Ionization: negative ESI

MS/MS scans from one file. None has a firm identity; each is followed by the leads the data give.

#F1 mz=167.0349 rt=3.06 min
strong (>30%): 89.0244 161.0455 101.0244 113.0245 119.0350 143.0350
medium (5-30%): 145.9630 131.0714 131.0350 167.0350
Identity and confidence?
Fragments: 113.0245 C5H5O3-, 101.0244 C4H5O3-. Ion formula probably C8H7O4-.

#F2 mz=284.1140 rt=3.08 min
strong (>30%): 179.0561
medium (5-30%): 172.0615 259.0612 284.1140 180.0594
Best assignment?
Ion formula probably C13H18NO6-.

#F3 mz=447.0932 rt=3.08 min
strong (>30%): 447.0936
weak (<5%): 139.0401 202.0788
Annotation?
Ion formula probably C21H19O11-.

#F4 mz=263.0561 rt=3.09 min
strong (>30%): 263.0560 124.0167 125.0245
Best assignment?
C13H11O6-; most likely C13H12O6 as [M-H]-. No structure assigned.

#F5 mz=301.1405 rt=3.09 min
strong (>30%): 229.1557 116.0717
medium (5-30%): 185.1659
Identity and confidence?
C13H21N2O6-; most likely C13H22N2O6 as [M-H]-. No structure assigned. Likely class: Carboxylic acids and derivatives.

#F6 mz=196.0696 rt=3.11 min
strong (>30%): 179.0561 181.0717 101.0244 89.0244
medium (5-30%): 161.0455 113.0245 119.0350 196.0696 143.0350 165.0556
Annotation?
The ion is C10H11O4-. What was isolated is the M+1 isotope of that ion.

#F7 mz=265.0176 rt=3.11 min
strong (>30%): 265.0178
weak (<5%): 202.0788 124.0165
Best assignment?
C12H9O5S-; most likely C12H10O5S as [M-H]-. No structure assigned.

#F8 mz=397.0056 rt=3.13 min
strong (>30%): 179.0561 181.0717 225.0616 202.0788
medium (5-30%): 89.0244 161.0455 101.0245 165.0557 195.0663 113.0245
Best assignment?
Small ions: 161.0455 C6H9O5-, 101.0245 C4H5O3-, 89.0244 C3H5O3-. No confident formula. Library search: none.

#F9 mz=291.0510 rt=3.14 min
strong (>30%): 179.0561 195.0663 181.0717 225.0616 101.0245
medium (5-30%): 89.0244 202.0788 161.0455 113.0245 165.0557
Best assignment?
The ion is C14H11O7-. A better scan would help confirm this. Some main peaks are unassigned, so the spectrum may be mixed.

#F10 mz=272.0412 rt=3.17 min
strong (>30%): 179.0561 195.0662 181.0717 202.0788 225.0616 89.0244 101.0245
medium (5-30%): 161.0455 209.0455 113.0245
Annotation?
Small ions: 161.0455 C6H9O5-, 101.0245 C4H5O3-, 89.0244 C3H5O3-. No confident formula. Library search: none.

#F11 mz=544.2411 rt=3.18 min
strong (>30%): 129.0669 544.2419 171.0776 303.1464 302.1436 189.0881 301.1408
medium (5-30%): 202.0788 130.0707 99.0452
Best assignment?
Small ions: 171.0776 C7H11N2O3-, 129.0669 C5H9N2O2-, 99.0452 C5H7O2-. Candidate ion formulas, none certain: C26H34N5O8-, score 0.21. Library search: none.

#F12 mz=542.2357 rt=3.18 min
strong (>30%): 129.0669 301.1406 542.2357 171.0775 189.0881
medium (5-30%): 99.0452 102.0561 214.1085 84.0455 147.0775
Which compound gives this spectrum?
Ion formula probably C24H36N3O11-.

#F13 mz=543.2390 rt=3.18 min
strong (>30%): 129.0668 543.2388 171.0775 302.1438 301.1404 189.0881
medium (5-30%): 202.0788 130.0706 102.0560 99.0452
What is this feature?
Small ions: 171.0775 C7H11N2O3-, 129.0668 C5H9N2O2-, 102.0560 C4H8NO2-. No confident formula. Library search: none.

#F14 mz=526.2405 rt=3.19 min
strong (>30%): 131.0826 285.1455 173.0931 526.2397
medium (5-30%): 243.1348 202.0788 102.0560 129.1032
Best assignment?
Small ions: 173.0931 C7H13N2O3-, 131.0826 C5H11N2O2-, 102.0560 C4H8NO2-. Candidate ion formulas, none certain: C24H36N3O10-, score 0.27. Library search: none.

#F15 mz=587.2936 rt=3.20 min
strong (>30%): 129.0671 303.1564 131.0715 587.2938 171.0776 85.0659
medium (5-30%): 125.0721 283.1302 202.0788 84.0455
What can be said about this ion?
Ion formula probably C26H43N4O11-. This ion alone may not settle the call.

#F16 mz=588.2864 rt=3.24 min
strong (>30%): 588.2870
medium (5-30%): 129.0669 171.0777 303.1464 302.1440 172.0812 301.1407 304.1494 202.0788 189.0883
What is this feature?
Small ions: 171.0777 C7H11N2O3-, 129.0669 C5H9N2O2-. No confident formula. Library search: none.

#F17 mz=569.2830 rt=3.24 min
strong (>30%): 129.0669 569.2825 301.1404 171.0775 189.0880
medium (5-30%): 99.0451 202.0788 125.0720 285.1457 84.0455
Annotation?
Fragments: 301.1404 C13H21N2O6-, 129.0669 C5H9N2O2-. Ion formula probably C26H41N4O10-.

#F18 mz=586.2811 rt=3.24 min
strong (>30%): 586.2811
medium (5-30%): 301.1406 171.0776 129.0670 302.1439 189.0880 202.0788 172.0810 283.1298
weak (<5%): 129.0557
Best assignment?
Ion formula probably C26H41N4O11-. What was isolated is the M+1 isotope of that ion.

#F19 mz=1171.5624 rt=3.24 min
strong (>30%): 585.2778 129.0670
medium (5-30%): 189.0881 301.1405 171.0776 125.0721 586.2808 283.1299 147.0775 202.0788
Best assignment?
Ion formula probably C52H83N8O22-. This ion alone may not settle the call.

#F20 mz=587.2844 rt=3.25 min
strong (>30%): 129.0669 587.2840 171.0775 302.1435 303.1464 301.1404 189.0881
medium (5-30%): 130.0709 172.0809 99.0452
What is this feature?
Ion formula probably C26H41N4O11-. What was isolated is the M+2 isotope of that ion.

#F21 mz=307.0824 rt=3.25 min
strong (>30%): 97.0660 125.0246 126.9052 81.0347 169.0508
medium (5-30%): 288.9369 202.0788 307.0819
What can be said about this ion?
Ion formula probably C15H15O7-.

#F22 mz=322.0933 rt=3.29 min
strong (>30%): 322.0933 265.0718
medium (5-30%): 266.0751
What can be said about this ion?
C15H16NO7-; most likely C15H17NO7 as [M-H]-. No structure assigned. A better scan would help confirm this.

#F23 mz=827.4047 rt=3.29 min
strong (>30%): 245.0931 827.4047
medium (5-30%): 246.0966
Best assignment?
C37H59N6O15-; most likely C37H60N6O15 as [M-H]-. No structure assigned. A better scan would help confirm this.

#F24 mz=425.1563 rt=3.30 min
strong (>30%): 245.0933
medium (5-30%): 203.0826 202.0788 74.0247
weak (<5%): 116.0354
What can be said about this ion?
Precursor loses C6H12O6 to 245.0933. Fragments: 245.0933 C13H13N2O3-, 203.0826 C11H11N2O2-. Ion formula probably C19H25N2O9-.

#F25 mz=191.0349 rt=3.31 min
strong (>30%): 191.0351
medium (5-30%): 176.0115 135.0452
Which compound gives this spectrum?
The ion is C10H7O4-. Possibly formed in the source.

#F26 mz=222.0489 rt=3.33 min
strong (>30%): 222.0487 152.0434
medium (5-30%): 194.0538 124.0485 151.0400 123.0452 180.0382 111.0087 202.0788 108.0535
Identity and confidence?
Precursor loses CO to 194.0538, C2H2O to 180.0382. The ion is C11H9O5-. What was isolated is the M+1 isotope of that ion.

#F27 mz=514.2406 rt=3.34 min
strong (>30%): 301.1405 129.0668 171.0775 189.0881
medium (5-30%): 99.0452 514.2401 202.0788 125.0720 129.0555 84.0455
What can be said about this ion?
Ion formula probably C23H36N3O10-.

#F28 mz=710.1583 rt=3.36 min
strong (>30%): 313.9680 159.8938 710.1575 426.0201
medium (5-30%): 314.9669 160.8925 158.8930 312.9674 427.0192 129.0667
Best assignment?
Small ions: 129.0667 C5H9N2O2-. No confident formula. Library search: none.

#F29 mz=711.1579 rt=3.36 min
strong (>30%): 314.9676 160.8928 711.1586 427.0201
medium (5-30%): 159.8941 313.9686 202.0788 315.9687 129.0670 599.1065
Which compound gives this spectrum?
Small ions: 129.0670 C5H9N2O2-. No confident formula. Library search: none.

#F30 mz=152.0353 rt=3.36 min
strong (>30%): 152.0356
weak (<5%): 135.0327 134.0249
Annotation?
Precursor loses H2O to 134.0249. C7H6NO3-; most likely C7H7NO3 as [M-H]-. No structure assigned. A better scan would help confirm this.
